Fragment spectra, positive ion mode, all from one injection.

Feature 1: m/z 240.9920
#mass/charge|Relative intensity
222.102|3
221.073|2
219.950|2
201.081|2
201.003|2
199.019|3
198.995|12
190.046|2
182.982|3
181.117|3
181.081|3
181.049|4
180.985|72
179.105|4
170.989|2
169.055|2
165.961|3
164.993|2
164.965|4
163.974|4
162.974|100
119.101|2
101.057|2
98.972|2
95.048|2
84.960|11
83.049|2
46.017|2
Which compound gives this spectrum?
Likely inorganic or metal-containing ion. Confidence 0.80. RT 4.5 min.

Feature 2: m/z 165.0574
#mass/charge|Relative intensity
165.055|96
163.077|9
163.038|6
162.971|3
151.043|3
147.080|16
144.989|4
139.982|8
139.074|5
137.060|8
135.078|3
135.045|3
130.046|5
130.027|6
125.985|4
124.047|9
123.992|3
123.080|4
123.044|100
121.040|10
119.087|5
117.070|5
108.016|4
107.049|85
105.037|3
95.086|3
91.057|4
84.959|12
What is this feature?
Best ion formula, uncertain: C9H9O3+. Confidence 0.89. RT 4.2 min.
Annotated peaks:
- 107.049 = C7H7O+ loss of C2H2O2
- 123.044 = C7H7O2+ loss of C2H2O
- 137.060 = C8H9O2+ loss of CO
- 165.055 = precursor

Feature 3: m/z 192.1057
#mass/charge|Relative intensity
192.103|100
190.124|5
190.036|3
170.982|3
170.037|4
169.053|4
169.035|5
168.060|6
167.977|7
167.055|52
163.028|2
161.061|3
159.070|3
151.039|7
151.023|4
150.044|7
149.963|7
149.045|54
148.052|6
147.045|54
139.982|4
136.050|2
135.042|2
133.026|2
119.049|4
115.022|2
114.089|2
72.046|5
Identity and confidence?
Reads as aluminium adduct ion (AlC7H16N3Na+). Confidence 0.81. RT 4.3 min.

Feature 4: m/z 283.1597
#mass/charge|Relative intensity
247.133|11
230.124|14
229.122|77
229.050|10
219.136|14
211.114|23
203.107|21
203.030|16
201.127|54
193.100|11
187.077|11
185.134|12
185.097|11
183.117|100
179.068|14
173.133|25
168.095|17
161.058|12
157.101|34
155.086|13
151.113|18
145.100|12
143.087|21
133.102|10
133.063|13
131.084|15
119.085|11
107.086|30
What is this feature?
Fragments with one fitting formula: 173.133 C13H17+, 151.113 C10H15O+, 133.102 C10H13+. RT 3.4 min.

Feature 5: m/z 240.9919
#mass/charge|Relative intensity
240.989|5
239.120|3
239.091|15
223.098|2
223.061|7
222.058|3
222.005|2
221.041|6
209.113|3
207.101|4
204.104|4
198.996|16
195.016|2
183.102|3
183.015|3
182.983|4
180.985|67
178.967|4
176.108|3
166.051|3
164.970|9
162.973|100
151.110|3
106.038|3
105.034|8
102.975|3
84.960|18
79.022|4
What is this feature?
Likely inorganic or metal-containing ion. Confidence 0.80. RT 4.1 min.

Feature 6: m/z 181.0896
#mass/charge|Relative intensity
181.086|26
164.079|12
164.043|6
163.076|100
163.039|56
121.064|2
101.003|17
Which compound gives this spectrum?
C10H13O3+; most likely C10H12O3 as [M+H]+. No structure assigned. Confidence 0.88. RT 3.3 min.
Annotated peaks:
- 163.076 = C10H11O2+ loss of H2O
- 181.086 = precursor

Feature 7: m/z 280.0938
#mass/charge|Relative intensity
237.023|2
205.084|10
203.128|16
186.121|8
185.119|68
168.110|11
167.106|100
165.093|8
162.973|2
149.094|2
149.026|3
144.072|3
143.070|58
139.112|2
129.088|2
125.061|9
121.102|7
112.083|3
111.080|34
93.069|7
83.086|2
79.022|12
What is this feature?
Fragments with one fitting formula: 125.061 C7H9O2+, 121.102 C9H13+. RT 3.9 min.

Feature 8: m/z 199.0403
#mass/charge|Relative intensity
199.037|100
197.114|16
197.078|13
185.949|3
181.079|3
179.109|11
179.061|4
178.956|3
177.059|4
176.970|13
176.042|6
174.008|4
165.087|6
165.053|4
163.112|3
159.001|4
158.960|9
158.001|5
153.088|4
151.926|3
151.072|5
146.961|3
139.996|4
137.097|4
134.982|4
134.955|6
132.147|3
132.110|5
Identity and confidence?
Not annotated. RT 4.7 min.

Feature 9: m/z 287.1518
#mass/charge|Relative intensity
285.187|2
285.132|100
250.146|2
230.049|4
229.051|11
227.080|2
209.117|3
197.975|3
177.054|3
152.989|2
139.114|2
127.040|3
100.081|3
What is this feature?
Tentative formulas, best first: C14H23O6+ (34% of fragment height). RT 4.6 min.

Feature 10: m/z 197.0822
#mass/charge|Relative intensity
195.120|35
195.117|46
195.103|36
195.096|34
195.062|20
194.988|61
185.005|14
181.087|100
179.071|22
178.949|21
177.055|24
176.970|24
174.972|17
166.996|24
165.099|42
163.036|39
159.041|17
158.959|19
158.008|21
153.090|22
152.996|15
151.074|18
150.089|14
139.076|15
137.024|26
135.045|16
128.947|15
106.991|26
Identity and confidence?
Losses from the precursor: H2O to 179.071. RT 3.9 min.

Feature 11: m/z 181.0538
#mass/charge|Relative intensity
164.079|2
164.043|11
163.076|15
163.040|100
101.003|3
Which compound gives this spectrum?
Reads as calcium adduct ion (CaC6H11N3O+). Confidence 0.68. RT 3.4 min.

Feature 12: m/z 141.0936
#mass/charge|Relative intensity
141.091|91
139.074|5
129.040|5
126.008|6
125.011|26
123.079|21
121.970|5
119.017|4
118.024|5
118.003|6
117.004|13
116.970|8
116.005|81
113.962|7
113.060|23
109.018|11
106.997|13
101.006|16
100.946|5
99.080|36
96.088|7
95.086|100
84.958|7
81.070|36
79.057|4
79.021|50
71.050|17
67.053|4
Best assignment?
Fragments with one fitting formula: 71.050 C4H7O+. RT 4.9 min.

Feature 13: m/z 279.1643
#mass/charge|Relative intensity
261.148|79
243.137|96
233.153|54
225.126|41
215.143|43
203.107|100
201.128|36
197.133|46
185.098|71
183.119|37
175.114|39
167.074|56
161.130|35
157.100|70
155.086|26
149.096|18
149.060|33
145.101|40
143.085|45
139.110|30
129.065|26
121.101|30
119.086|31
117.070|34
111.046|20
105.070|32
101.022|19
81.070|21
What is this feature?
Fragments with one fitting formula: 145.101 C11H13+, 119.086 C9H11+, 117.070 C9H9+, 105.070 C8H9+. RT 4.9 min.

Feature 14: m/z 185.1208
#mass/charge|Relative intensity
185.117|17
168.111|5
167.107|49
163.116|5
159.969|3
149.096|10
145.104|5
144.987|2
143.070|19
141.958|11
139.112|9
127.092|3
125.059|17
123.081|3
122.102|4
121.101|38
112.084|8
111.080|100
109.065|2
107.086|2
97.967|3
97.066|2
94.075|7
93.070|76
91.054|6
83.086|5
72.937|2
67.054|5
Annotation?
C10H17O3+; most likely C10H16O3 as [M+H]+. No structure assigned. Confidence 0.84. RT 4.0 min.
Annotated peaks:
- 67.054 = C5H7+
- 83.086 = C6H11+
- 91.054 = C7H7+ loss of C3H10O3
- 93.070 = C7H9+ loss of C3H8O3
- 111.080 = C7H11O+ loss of C3H6O2
- 121.101 = C9H13+ loss of CH2O2 + H2O
- 125.059 = C7H9O2+ loss of C3H8O
- 139.112 = C9H15O+ loss of CH2O2
- 143.070 = C7H11O3+ loss of C3H6
- 149.096 = C10H13O+ loss of 2 H2O
- 167.107 = C10H15O2+ loss of H2O
- 185.117 = precursor

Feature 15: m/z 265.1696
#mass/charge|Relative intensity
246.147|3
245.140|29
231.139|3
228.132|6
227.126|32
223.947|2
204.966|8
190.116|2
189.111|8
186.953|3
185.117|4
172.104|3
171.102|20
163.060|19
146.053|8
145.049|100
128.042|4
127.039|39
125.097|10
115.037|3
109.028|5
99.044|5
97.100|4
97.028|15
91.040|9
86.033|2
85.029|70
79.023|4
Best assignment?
Unknown. RT 4.6 min.

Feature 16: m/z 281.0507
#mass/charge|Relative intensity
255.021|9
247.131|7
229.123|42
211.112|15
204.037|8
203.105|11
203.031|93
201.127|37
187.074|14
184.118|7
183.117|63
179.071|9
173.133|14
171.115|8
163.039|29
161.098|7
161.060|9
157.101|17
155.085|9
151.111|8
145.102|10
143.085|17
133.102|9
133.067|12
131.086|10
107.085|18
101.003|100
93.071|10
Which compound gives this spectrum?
Fragments with one fitting formula: 145.102 C11H13+, 93.071 C7H9+. RT 3.4 min.

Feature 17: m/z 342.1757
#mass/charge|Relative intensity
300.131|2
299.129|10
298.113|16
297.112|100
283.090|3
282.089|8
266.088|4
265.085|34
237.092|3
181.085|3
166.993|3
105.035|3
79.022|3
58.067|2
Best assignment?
Best ion formula, uncertain: C20H24NO4+. Confidence 0.80. RT 3.6 min.
Annotated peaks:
- 265.085 = C17H13O3+ loss of C3H11NO
- 297.112 = C18H17O4+ loss of C2H7N
- 299.129 = C18H19O4+ loss of C2H5N

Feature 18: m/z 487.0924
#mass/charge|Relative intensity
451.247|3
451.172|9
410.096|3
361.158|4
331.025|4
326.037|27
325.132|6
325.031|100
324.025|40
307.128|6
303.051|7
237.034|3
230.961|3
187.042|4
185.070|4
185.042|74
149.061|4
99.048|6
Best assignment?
Tentatively Hyperoside, O=c1c(OC2OC(CO)C(O)C(O)C2O)c(-c2ccc(O)c(O)c2)oc2cc(O)cc(O)c12 or a related isomer (C21H20O12, [M+Na]+). Likely class: Flavonoids. Confidence 0.62. RT 4.4 min.
Annotated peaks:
- 185.042 = C6H10NaO5+
- 325.031 = C15H10NaO7+
Possible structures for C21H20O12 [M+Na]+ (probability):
- Hyperoside, O=c1c(OC2OC(CO)C(O)C(O)C2O)c(-c2ccc(O)c(O)c2)oc2cc(O)cc(O)c12 0.62
- Isoquercitroside, O=c1c(OC2OC(C(O)CO)C(O)C2O)c(-c2ccc(O)c(O)c2)oc2cc(O)cc(O)c12 0.08
- not listed 0.30

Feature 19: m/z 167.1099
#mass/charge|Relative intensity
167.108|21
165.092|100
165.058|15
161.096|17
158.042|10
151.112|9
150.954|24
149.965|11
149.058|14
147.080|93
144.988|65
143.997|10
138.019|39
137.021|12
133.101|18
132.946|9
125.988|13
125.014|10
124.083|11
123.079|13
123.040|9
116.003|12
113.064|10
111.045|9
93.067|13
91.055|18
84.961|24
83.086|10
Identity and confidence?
Fragments with one fitting formula: 111.045 C6H7O2+. RT 4.0 min.

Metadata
Acquired on: Maxis II HD Bruker q-TOF
Study design: A spectral library dataset of NIH natural products plate 15 acquired with different MS/MS precursor filtering (isolation) windows from 0.5 to 10 Da. The design tests how window width affects acquisition; blanks are included.
Material: NIH natural products library plate 15
Method: filtering window 5 Da
Title: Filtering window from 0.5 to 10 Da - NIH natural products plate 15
Tags: Spectral libraries, Filtering windows, NIH
